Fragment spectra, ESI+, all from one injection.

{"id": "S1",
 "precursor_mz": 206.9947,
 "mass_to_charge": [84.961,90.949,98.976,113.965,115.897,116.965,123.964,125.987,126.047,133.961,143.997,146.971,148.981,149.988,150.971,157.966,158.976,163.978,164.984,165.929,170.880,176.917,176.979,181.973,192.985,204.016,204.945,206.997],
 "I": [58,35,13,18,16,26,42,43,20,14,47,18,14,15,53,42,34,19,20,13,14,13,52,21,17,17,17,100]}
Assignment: Likely inorganic or metal-containing ion. tR 15.0 min.

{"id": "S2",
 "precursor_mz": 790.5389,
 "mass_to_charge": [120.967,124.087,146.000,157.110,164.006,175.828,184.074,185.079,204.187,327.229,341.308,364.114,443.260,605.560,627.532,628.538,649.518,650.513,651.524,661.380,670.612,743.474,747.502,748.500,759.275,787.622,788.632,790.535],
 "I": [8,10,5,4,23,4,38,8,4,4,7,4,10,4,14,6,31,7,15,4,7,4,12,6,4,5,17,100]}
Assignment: Best ion formula, uncertain: C45H77NO8P+. tR 13.5 min.

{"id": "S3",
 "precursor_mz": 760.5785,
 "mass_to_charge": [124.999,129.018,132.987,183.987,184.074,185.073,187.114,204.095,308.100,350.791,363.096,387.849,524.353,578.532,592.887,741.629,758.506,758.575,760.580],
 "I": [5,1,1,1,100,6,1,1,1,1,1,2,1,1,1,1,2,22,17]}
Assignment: A weak lead: PC 34:2, C42H80NO8P, [M+H]+. What was isolated is the M+2 isotope of that ion. tR 7.5 min.

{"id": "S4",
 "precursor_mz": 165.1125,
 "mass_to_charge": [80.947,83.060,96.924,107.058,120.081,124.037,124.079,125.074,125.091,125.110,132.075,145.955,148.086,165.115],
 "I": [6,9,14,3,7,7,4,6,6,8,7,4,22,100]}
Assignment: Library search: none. No formula scored well. Mass differences fit NH3 to 148.086. Fragments with one fitting formula: 120.081 C8H10N+. Commonly read as 120.081 (phenylalanine immonium), though other structures fit. tR 12.7 min.

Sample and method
Organism or sample type: Mus musculus
Mass spectrometer: maXis
Data set: CalTech murine model autism study
